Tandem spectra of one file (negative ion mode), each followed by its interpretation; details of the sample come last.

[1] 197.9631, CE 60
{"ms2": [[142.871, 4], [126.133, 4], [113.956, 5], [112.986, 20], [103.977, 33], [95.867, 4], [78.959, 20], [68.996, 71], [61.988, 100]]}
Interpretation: Likely salt cluster ion: C2NO5F3Na-. Confidence 0.97. Retention 7.9 min.

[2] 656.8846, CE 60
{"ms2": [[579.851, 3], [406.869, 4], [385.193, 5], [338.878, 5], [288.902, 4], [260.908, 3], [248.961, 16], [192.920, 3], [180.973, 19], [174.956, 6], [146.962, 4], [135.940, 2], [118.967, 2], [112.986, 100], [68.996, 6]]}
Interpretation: Reads as inorganic or metal-containing ion. Confidence 0.80. Retention 11.1 min.

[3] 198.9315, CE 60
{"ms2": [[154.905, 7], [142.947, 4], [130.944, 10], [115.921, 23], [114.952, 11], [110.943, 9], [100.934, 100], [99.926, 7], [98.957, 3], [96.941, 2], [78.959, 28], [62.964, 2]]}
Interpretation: Reads as inorganic or metal-containing ion. Confidence 0.80. Retention 9.0 min.

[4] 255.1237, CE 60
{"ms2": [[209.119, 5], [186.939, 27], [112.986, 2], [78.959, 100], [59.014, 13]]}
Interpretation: Fragment formulas: 209.119 C12H17O3-, 59.014 C2H3O2-. Ion formula C13H19O5-; adduct and structure open. Some main peaks are unassigned, so the spectrum may be mixed. The spectrum may be mixed. Retention 7.3 min.

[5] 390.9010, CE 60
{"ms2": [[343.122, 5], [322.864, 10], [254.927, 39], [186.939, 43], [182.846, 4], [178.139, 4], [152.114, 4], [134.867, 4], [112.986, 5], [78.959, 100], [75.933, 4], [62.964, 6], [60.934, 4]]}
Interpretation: Reads as inorganic or metal-containing ion. Confidence 0.80. Retention 8.3 min.

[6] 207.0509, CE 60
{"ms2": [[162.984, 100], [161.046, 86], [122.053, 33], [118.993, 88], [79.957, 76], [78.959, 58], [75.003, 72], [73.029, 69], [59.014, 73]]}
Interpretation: Losses from the precursor: CH2O2 to 161.046. Fragment formulas: 161.046 C6H9O5-, 73.029 C3H5O2-, 59.014 C2H3O2-. Ion formula C7H11O7-; adduct and structure open. Some main peaks are unassigned, so the spectrum may be mixed. Retention 10.0 min.

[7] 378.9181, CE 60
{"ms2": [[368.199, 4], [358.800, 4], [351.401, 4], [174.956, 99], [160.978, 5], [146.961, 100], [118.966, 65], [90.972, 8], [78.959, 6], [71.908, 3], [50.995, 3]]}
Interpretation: Reads as inorganic or metal-containing ion. Confidence 0.80. Retention 8.0 min.

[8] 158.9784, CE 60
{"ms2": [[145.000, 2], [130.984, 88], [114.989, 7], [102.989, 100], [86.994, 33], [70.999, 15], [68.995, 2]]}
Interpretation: Likely magnesium adduct ion: MgC3H3O6-. Confidence 0.86. Retention 10.6 min.

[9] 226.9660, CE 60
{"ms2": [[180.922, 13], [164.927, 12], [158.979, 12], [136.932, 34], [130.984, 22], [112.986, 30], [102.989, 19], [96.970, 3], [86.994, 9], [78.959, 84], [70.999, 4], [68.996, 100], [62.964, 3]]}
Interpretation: Reads as inorganic or metal-containing ion. Confidence 0.80. The spectrum may be mixed. Retention 8.2 min.

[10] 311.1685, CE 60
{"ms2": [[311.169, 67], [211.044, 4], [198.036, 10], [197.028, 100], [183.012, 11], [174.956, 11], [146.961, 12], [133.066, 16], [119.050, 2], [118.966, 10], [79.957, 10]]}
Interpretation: Main product ions: 211.044 C10H11O3S-, 197.028 C9H9O3S-, 183.012 C8H7O3S-, 133.066 C9H9O-. C17H27O3S-; most likely C17H28O3S as [M-H]-. No structure assigned. Confidence 0.99. Retention 10.2 min.
Candidates for C17H28O3S [M-H]-, with the chance of each: 4-undecan-3-ylbenzenesulfonic acid, CCCCCCCCC(CC)c1ccc(S(=O)(=O)O)cc1 (11%) | CCCCCCCCC(C)(C)c1ccc(S(=O)(=O)O)cc1 (in silico) (6%) | something else (83%)

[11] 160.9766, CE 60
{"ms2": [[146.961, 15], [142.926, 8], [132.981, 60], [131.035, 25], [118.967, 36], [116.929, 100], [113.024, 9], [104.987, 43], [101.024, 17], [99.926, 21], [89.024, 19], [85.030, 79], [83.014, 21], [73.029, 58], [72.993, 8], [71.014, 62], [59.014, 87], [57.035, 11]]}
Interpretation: Losses from the precursor: CO to 132.981, C2H2O to 118.967. Formula: undetermined. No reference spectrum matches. The spectrum may be mixed. Retention 8.2 min.

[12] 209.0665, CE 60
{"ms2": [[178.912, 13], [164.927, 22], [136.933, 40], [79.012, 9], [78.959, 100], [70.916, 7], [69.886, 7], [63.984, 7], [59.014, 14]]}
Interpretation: Tentative composition C7H13O7-. Some main peaks are unassigned, so the spectrum may be mixed. Retention 9.4 min.

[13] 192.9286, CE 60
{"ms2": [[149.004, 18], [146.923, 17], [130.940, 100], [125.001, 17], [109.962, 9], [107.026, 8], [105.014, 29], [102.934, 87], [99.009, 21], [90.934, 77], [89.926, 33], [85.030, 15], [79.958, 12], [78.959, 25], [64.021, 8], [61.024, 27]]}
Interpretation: Reads as inorganic or metal-containing ion. Confidence 0.80. Retention 8.4 min.

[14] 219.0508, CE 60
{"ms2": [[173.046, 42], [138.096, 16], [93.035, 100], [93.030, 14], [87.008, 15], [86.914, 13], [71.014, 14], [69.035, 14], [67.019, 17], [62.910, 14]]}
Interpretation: Losses from the precursor: CH2O2 to 173.046, C5H8O4 to 87.008. Ion formula C8H11O7-; adduct and structure open. This scan alone may not settle the call. Confidence 0.98. Retention 9.9 min.

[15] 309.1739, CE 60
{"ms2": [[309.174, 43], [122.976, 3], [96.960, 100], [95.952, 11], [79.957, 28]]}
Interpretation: Likely C12-ae1s (tentative), CCCCCCCCCCCCOCCOS(=O)(=O)O or a close isomer (C14H30O5S, [M-H]-). Confidence 0.81. Retention 10.6 min.
Candidates for C14H30O5S [M-H]-, with the chance of each: C12-ae1s (tentative), CCCCCCCCCCCCOCCOS(=O)(=O)O (81%) | something else (19%)

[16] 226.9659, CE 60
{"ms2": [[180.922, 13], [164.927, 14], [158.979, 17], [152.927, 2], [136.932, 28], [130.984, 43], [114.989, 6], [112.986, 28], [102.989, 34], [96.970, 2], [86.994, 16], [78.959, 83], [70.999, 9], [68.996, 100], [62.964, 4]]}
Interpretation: Reads as inorganic or metal-containing ion. Confidence 0.80. The spectrum may be mixed. Retention 9.7 min.

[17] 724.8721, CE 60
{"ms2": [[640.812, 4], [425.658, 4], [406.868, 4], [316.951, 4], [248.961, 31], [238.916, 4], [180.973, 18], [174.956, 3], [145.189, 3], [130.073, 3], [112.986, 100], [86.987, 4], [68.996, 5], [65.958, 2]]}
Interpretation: Likely salt cluster ion: C11H7O18F6Na8-. Confidence 0.87. Retention 11.5 min.

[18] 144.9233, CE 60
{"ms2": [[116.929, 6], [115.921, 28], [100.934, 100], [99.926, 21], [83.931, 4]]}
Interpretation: Reads as inorganic or metal-containing ion. Confidence 0.80. Retention 7.8 min.

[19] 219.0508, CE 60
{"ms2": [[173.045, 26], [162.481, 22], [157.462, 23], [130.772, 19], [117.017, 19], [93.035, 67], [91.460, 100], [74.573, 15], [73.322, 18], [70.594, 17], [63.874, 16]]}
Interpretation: Losses from the precursor: CH2O2 to 173.045. Fragments: 173.045 C7H9O5-, 93.035 C6H5O-. Ion formula C8H11O7-; adduct and structure open. Some main peaks are unassigned, so the spectrum may be mixed. Retention 10.6 min.

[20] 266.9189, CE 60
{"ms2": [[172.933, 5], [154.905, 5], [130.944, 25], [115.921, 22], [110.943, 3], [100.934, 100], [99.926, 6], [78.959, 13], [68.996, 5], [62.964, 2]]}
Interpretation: Reads as inorganic or metal-containing ion. Confidence 0.80. Retention 7.9 min.

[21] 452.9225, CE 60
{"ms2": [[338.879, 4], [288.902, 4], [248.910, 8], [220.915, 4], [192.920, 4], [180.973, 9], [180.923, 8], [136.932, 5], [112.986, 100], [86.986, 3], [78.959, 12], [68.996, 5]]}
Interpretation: Reads as inorganic or metal-containing ion. Confidence 0.80. Retention 10.1 min.

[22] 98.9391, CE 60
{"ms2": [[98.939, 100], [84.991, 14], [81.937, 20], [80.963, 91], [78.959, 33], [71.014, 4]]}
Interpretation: Reads as inorganic or metal-containing ion. Confidence 0.80. Retention 8.3 min.

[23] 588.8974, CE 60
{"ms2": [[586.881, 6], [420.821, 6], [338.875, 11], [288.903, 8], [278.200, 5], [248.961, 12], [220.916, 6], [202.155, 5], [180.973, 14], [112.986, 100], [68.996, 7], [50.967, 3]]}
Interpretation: Reads as inorganic or metal-containing ion. Confidence 0.80. Retention 9.4 min.

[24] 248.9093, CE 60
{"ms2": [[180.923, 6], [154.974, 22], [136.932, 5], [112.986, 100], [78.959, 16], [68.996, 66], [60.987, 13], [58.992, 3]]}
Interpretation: Reads as inorganic or metal-containing ion. Confidence 0.80. The spectrum may be mixed. Retention 11.5 min.

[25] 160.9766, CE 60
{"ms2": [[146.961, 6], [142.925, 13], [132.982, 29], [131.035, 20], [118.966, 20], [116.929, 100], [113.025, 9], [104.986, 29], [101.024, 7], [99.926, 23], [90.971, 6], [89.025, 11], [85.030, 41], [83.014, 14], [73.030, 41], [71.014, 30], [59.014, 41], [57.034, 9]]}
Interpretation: Formula: undetermined. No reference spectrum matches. The spectrum may be mixed. Retention 7.5 min.

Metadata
Instrument: Thermo Q Exactive Orbitrap
Run type: standard
Material: salicylic acid, abscisic acid, jasmonic acid, hydroxytyrosol mix
Method: negative mode
This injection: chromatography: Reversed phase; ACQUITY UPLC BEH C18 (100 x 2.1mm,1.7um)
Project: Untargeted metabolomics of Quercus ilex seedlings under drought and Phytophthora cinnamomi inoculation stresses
